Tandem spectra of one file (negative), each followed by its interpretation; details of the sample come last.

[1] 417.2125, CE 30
strong (>30%): 59.014 [C2H3O2-]
medium (5-30%): 61.524 83.356 87.009 [C3H3O3-] 320.073
Interpretation: Best ion formula, uncertain: C20H33O9-. Estimated probability 0.89. The spectrum may be mixed. tR 6.5 min.

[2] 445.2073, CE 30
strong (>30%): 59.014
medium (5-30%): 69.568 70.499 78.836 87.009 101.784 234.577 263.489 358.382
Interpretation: Ion formula C21H33O10-; adduct and structure open. This scan alone may not settle the call. Much of the strong signal is not assigned to this ion. The spectrum may be mixed. tR 6.5 min.

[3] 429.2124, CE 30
strong (>30%): 59.014 [C2H3O2-]
medium (5-30%): 50.074 239.876
Interpretation: Best ion formula, uncertain: C21H33O9-. Estimated probability 0.54. The spectrum may be mixed. tR 6.5 min.

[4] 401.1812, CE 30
strong (>30%): 59.014 [C2H3O2-]
medium (5-30%): 69.220 78.247 87.008 [C3H3O3-] 139.617
Interpretation: Ion formula C19H29O9-; adduct and structure open. Estimated probability 0.96. The spectrum may be mixed. tR 6.5 min.

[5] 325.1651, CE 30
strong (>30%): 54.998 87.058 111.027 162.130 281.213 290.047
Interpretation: Best ion formula, uncertain: C17H25O6-. This ion alone may not settle the call. The spectrum may be mixed. tR 6.5 min.

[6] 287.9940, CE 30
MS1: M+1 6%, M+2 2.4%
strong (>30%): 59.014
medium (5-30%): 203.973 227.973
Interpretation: Precursor loses C2H4O2 to 227.973. Formula candidates: C8H8N3O5P2- (100% of fragment height). Top candidate: [M-H]- of C8H9N3O5P2. Assuming C8H8N3O5P2-: fragment formulas: 227.973 C6H4N3O3P2-, 203.973 C4H4N3O3P2-, 59.014 C2H3O2-. tR 6.5 min.

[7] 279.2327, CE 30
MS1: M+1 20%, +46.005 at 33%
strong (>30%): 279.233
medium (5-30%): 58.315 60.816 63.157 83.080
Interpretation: Ion formula C18H31O2-; adduct and structure open. May be an in-source fragment. tR 6.5 min.

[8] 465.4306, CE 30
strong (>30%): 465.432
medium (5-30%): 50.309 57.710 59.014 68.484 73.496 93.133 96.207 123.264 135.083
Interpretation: Best ion formula, uncertain: C30H57O3-. This scan alone may not settle the call. The spectrum may be mixed. tR 6.5 min.

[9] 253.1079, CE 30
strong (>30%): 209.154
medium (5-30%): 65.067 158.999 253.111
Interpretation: Best ion formula, uncertain: C13H17O5-. This ion alone may not settle the call. The spectrum may be mixed. tR 6.5 min.

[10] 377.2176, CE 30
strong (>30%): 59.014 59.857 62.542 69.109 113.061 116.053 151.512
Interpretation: Ion formula C18H33O8-; adduct and structure open. Much of the strong signal is not assigned to this ion. The spectrum may be mixed. tR 6.5 min.

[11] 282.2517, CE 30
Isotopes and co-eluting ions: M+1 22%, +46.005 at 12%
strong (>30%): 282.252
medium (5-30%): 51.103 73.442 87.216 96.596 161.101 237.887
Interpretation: Best ion formula, uncertain: C18H33O2-. What was isolated is the M+1 isotope of that ion. tR 6.6 min.

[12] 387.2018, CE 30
strong (>30%): 59.014 [C2H3O2-] 387.203 [precursor]
medium (5-30%): 54.909 87.009 [C3H3O3-] 99.044 [C5H7O2-] 139.078 145.938 170.881 275.326
Interpretation: Ion formula C19H31O8-; adduct and structure open. This scan alone may not settle the call. Estimated probability 0.96. The spectrum may be mixed. tR 6.6 min.

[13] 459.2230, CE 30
strong (>30%): 59.014 [C2H3O2-]
medium (5-30%): 108.047 145.048 227.831 240.777 459.228 [precursor]
Interpretation: Ion formula C22H35O10-; adduct and structure open. This scan alone may not settle the call. Estimated probability 0.91. The spectrum may be mixed. tR 6.6 min.

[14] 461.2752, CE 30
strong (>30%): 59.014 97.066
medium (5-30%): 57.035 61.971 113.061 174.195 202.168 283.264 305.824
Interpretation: Formula candidates: C23H41O9- (65% of fragment height); C24H45O4S2- (65% of fragment height). Assuming C23H41O9-: assigned ions: 283.264 C18H35O2-, 113.061 C6H9O2-, 97.066 C6H9O-, 59.014 C2H3O2-, 57.035 C3H5O-. The spectrum may be mixed. tR 6.6 min.

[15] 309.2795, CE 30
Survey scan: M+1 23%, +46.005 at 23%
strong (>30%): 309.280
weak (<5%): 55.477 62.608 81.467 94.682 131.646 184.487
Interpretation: Best ion formula, uncertain: C20H37O2-. This scan alone may not settle the call. tR 6.6 min.

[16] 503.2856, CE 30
strong (>30%): 59.014 [C2H3O2-] 93.935 97.065 [C6H9O-] 121.917 127.004 [C5H3O4-] 181.196 [C13H25-]
Interpretation: Best ion formula, uncertain: C25H43O10-. This ion alone may not settle the call. Estimated probability 0.83. The spectrum may be mixed. tR 6.6 min.

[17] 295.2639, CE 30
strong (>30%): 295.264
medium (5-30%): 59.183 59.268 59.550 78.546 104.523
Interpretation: Best ion formula, uncertain: C19H35O2-. This scan alone may not settle the call. The spectrum may be mixed. tR 6.6 min.

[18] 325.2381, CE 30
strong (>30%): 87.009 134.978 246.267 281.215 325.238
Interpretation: Best ion formula, uncertain: C19H33O4-. This scan alone may not settle the call. The spectrum may be mixed. tR 6.6 min.

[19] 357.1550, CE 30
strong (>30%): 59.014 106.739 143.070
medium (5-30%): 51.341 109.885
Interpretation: Best ion formula, uncertain: C17H25O8-. The spectrum may be mixed. tR 6.6 min.

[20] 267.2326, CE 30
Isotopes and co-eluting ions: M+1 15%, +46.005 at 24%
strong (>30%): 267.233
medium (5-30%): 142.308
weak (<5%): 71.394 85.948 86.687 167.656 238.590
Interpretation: Ion formula C17H31O2-; adduct and structure open. This scan alone may not settle the call. tR 6.6 min.

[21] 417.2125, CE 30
strong (>30%): 59.014 [C2H3O2-]
medium (5-30%): 177.028 185.136 333.587
Interpretation: Ion formula C20H33O9-; adduct and structure open. This scan alone may not settle the call. Estimated probability 0.95. The spectrum may be mixed. tR 6.6 min.

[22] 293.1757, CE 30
strong (>30%): 193.161 [C13H21O-] 221.156 247.061 249.187 [C16H25O2- loss of CO2] 293.176 [precursor]
Interpretation: Ion C17H25O4-, likely [M-H]- of C17H26O4; structure open. Estimated probability 0.89. tR 6.6 min.

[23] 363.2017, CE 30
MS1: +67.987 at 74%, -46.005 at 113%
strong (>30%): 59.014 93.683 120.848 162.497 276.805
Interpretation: Best ion formula, uncertain: C17H31O8-. Much of the strong signal is not assigned to this ion. tR 6.6 min.

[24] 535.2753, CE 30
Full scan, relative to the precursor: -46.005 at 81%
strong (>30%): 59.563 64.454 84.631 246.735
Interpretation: Best ion formula, uncertain: C25H43O12-. This ion alone may not settle the call. Much of the strong signal is not assigned to this ion. tR 6.6 min.

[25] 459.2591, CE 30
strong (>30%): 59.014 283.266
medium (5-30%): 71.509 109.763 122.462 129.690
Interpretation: Best ion formula, uncertain: C23H39O9-. This scan alone may not settle the call. The spectrum may be mixed. tR 6.6 min.

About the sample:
Sample origin: Caenorhabditis elegans
Instrument: Thermo Orbitrap ID-X Tribrid
Study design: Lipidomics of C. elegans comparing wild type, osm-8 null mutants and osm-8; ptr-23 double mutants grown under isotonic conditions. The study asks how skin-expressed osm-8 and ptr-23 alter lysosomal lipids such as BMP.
Medium: NGM plates with OP50, 51 mM NaCl
Time: day 1 adult
Method: negative mode lipidomics, C18
Genotype: wild type
Material: whole worms (day 1 adults)
Title: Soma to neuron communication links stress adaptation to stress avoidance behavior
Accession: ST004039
